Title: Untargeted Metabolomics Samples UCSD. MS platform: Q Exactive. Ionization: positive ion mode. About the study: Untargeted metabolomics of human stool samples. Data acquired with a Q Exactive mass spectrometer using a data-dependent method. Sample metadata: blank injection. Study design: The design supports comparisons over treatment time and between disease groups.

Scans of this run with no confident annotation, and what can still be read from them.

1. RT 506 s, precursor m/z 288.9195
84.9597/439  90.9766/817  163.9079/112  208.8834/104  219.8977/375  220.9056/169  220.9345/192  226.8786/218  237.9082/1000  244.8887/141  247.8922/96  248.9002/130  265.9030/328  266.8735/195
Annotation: Reads as inorganic or metal-containing ion.

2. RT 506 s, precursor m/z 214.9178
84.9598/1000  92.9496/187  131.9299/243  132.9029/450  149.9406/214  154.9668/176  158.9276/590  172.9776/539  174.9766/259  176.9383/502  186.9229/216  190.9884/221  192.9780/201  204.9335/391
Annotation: Tentative composition C5HClNaO4S+. Some main peaks are unassigned, so the spectrum may be mixed.

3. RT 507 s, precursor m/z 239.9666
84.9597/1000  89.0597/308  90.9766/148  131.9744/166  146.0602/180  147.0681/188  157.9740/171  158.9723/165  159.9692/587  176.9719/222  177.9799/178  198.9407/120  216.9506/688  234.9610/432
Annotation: Reads as inorganic or metal-containing ion.

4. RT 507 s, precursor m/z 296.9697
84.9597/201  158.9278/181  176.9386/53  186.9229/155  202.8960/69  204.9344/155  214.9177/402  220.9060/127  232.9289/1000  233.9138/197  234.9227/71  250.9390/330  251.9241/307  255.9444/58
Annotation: Reads as inorganic or metal-containing ion.

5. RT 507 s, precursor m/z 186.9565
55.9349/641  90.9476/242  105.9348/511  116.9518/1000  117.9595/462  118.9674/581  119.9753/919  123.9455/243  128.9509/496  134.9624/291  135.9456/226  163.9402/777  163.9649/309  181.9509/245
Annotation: Reads as inorganic or metal-containing ion.

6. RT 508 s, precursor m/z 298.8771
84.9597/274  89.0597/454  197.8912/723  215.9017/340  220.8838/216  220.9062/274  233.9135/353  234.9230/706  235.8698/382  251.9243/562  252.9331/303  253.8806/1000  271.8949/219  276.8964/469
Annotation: Reads as inorganic or metal-containing ion.

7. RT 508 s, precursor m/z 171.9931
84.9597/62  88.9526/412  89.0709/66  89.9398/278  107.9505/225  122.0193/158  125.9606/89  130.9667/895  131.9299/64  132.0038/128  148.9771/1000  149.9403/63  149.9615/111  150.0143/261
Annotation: Reads as inorganic or metal-containing ion.

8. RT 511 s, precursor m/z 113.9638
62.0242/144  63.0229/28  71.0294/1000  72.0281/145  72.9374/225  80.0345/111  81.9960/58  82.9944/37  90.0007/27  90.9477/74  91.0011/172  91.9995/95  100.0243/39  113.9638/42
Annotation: Probably not a sample metabolite as such: iron adduct ion, FeC2H4NO+. A better scan would help confirm this.

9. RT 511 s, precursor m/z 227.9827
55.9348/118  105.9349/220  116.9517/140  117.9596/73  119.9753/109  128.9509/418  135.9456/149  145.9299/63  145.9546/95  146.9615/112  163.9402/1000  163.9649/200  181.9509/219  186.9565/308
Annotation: Reads as inorganic or metal-containing ion.

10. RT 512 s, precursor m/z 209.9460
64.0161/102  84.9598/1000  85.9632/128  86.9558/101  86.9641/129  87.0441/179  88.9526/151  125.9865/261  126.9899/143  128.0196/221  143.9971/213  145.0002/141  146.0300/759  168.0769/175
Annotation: Reads as inorganic or metal-containing ion. A better scan would help confirm this.

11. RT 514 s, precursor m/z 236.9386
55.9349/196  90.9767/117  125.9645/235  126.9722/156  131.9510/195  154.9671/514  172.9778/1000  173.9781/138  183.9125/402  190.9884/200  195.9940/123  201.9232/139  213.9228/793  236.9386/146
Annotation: Reads as inorganic or metal-containing ion.

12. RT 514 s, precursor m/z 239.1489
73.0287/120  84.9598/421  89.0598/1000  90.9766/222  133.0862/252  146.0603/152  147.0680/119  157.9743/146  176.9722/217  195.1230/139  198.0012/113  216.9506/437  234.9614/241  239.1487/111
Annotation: Tentative composition C10H23O6+. A better scan would help confirm this. Some main peaks are unassigned, so the spectrum may be mixed.

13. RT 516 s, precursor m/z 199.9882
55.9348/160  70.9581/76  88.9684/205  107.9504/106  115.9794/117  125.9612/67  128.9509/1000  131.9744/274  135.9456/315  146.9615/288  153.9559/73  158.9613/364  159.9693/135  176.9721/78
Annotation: Reads as inorganic or metal-containing ion.

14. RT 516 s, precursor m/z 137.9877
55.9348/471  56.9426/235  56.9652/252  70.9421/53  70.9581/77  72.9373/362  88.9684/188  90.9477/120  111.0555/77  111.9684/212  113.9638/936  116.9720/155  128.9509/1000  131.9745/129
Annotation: Reads as inorganic or metal-containing ion.

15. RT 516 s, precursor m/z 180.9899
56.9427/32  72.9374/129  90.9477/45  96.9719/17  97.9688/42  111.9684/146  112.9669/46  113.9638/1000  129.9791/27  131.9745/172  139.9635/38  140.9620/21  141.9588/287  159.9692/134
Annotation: Reads as inorganic or metal-containing ion.

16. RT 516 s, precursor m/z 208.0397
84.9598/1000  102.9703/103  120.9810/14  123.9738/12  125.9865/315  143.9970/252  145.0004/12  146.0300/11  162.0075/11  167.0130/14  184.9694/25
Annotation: Probably not a sample metabolite as such: calcium adduct ion, CaC7H10N3O2+.

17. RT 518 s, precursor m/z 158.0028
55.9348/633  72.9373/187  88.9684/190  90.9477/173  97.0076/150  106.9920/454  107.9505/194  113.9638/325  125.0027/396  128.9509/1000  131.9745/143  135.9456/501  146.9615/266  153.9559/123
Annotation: Reads as inorganic or metal-containing ion.

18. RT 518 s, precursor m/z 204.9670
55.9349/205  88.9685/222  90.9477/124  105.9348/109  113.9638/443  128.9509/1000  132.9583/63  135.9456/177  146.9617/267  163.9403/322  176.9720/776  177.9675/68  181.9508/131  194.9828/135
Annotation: Reads as inorganic or metal-containing ion.

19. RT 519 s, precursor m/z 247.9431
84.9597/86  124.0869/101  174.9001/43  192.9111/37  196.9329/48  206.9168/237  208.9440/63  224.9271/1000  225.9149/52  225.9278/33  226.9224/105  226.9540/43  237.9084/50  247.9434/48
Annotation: Reads as inorganic or metal-containing ion.

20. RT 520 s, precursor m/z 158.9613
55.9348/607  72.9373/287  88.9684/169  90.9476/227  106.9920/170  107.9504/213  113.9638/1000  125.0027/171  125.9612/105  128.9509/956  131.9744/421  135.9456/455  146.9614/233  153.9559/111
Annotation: Reads as inorganic or metal-containing ion.

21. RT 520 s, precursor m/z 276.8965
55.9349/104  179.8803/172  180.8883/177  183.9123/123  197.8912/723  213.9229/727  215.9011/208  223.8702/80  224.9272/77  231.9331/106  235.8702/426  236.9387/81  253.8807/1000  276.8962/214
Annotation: Reads as inorganic or metal-containing ion.

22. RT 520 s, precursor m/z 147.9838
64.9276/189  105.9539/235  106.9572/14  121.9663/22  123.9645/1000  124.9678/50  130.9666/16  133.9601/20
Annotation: Reads as inorganic or metal-containing ion.

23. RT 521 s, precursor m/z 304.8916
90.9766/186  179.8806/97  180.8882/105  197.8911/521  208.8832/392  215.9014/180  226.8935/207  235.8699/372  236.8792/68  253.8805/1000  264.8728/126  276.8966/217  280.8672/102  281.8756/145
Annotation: Reads as inorganic or metal-containing ion.

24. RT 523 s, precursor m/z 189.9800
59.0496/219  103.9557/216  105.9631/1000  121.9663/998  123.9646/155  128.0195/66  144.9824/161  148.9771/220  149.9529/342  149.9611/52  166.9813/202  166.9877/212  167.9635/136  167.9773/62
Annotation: Reads as inorganic or metal-containing ion.

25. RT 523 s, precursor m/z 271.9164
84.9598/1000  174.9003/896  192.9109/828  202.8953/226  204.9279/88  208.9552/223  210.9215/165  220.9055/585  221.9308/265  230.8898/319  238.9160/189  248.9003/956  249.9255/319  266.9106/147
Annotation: Reads as inorganic or metal-containing ion.

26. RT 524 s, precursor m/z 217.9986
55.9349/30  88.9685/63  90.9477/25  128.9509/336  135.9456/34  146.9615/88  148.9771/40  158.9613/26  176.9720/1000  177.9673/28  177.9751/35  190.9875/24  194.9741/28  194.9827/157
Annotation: Reads as inorganic or metal-containing ion.

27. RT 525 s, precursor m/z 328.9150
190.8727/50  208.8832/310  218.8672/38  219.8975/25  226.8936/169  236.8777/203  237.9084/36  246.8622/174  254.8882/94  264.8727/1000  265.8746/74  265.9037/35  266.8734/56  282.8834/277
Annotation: Reads as inorganic or metal-containing ion.

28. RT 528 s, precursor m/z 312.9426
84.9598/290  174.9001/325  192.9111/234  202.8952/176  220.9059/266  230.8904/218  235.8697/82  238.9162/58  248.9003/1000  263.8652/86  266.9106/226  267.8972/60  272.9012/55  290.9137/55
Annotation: Reads as inorganic or metal-containing ion.

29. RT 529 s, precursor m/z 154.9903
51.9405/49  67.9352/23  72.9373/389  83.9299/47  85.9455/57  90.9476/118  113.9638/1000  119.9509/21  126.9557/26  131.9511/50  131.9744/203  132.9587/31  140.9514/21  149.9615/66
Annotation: Reads as inorganic or metal-containing ion.
